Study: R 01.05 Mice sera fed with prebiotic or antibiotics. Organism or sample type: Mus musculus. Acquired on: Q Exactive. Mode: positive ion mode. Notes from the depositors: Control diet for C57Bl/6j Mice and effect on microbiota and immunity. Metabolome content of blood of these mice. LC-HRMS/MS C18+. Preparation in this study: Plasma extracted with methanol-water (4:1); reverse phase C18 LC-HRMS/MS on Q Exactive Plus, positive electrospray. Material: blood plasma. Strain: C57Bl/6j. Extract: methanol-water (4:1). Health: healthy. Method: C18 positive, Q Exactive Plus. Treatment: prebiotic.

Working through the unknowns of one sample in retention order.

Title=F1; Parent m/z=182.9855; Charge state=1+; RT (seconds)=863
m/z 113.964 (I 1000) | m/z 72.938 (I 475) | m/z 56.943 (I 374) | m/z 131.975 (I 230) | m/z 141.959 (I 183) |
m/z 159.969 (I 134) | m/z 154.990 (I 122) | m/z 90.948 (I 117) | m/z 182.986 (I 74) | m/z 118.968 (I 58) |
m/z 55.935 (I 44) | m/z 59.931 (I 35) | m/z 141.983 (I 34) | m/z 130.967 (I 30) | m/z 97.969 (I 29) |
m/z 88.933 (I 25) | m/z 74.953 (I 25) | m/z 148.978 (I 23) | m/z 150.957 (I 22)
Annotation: Reads as inorganic or metal-containing ion.

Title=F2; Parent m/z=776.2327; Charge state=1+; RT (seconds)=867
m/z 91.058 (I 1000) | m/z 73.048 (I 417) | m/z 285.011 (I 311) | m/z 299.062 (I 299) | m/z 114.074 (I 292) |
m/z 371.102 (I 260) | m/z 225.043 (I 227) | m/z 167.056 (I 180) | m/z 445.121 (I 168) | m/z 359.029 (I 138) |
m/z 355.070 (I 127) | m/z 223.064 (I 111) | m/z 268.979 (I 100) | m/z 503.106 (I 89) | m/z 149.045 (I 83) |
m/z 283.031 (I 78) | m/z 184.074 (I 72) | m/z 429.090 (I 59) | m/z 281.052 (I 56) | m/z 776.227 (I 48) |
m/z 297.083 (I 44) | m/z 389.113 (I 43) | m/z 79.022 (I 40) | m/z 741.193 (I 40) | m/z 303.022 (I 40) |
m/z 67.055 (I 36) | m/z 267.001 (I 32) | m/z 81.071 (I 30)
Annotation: Reads as siloxane background ion.

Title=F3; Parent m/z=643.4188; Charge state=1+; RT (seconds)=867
m/z 643.418 (I 1000) (C36H60NaO8+ (precursor)) | m/z 249.110 (I 375) | m/z 89.061 (I 144) | m/z 73.029 (I 72) (C3H5O2+) | m/z 57.071 (I 55) (C4H9+) |
m/z 133.086 (I 51) | m/z 84.041 (I 46) | m/z 71.087 (I 43) (C5H11+) | m/z 109.103 (I 40) (C8H13+) | m/z 67.055 (I 40) (C5H7+) |
m/z 114.117 (I 34)
Annotation: Best ion formula, uncertain: C36H60NaO8+. This scan alone may not settle the call.
Structure candidates for C36H60O8 [M+Na]+, most likely first: COC1=CC(C)=CC(C)C(O)C(C)CC(C)=CC=CC(OC)C(C(C)C(O)C(C)C2CC(OC)C(C)C(C(C)C)O2)OC1=O 10%; none of these 90%

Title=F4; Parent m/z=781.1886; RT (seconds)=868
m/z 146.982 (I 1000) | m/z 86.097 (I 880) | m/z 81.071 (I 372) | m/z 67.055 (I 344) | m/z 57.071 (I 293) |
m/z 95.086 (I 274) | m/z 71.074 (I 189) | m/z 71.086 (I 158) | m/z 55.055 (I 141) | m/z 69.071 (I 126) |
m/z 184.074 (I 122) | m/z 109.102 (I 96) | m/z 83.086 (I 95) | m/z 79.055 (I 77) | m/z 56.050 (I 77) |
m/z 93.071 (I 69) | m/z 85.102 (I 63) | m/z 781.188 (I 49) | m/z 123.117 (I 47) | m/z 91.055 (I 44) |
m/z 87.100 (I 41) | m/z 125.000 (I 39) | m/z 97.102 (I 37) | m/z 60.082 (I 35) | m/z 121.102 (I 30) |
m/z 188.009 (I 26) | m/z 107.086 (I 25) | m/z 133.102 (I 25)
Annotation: By mass alone: 109.102 C8H13+, 95.086 C7H11+, 93.071 C7H9+, 86.097 C5H12N+, 85.102 C6H13+, 83.086 C6H11+, 81.071 C6H9+, 79.055 C6H7+, 71.086 C5H11+, 69.071 C5H9+, 67.055 C5H7+, 57.071 C4H9+, 56.050 C3H6N+, 55.055 C4H7+.

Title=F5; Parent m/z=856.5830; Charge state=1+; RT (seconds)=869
m/z 86.097 (I 1000) (C5H12N+) | m/z 146.982 (I 642) (C2H5NaO4P+) | m/z 57.071 (I 341) (C4H9+) | m/z 71.074 (I 291) | m/z 67.055 (I 241) (C5H7+) |
m/z 856.580 (I 199) (C48H84NNaO8P+ (precursor)) | m/z 91.055 (I 180) (C7H7+) | m/z 71.086 (I 172) (C5H11+) | m/z 55.055 (I 159) (C4H7+) | m/z 81.071 (I 156) (C6H9+) |
m/z 79.055 (I 143) (C6H7+) | m/z 95.086 (I 130) (C7H11+) | m/z 69.071 (I 108) (C5H9+) | m/z 93.071 (I 88) (C7H9+) | m/z 56.050 (I 84) (C3H6N+) |
m/z 85.102 (I 81) (C6H13+) | m/z 184.074 (I 72) | m/z 97.102 (I 63) (C7H13+) | m/z 117.071 (I 61) (C9H9+) | m/z 53.039 (I 56) (C4H5+) |
m/z 105.071 (I 51) (C8H9+) | m/z 119.086 (I 51) (C9H11+) | m/z 109.102 (I 48) (C8H13+) | m/z 83.086 (I 37) | m/z 603.472 (I 34) |
m/z 129.071 (I 33) | m/z 131.086 (I 32) | m/z 673.515 (I 32)
Annotation: Probably PC 40:6, C48H84NO8P, as [M+Na]+.

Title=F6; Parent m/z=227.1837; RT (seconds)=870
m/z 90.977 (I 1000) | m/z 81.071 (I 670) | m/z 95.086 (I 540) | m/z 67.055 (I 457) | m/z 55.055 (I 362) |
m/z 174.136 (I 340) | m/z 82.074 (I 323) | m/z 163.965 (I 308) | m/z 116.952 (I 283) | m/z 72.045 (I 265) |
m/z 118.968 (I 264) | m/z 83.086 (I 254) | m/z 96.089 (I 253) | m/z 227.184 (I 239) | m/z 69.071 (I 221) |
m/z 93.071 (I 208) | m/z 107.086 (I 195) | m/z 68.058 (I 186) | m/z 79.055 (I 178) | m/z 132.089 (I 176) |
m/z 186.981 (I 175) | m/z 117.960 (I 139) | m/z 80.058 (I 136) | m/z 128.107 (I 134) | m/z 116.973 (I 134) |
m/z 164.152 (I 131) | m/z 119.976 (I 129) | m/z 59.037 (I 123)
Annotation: Composition C13H24NO2+; not identified further. The selected precursor is its M+1 isotope peak.

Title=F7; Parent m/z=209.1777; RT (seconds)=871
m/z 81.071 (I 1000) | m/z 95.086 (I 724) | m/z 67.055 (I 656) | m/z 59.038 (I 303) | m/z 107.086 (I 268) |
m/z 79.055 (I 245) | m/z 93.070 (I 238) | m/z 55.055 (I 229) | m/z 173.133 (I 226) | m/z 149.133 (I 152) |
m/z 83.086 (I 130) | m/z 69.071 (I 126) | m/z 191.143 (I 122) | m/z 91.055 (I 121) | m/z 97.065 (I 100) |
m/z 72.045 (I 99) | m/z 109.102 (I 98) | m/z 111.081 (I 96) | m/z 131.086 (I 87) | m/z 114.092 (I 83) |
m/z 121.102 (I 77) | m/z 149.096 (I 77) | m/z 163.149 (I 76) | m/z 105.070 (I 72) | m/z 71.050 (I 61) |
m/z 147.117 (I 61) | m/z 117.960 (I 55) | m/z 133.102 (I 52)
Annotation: By mass alone: 163.149 C12H19+, 149.133 C11H17+.

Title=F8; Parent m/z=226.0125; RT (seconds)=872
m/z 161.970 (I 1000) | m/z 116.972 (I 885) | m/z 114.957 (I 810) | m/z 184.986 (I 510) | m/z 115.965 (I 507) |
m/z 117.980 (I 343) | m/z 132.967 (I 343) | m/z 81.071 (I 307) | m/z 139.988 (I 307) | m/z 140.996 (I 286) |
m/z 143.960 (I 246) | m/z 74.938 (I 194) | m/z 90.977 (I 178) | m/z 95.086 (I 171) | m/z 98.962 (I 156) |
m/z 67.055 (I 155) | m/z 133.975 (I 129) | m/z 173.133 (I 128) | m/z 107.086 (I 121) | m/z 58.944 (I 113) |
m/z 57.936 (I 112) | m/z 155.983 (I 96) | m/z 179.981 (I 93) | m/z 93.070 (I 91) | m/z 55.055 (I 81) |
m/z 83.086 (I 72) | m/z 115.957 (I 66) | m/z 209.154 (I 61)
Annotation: Reads as inorganic or metal-containing ion.
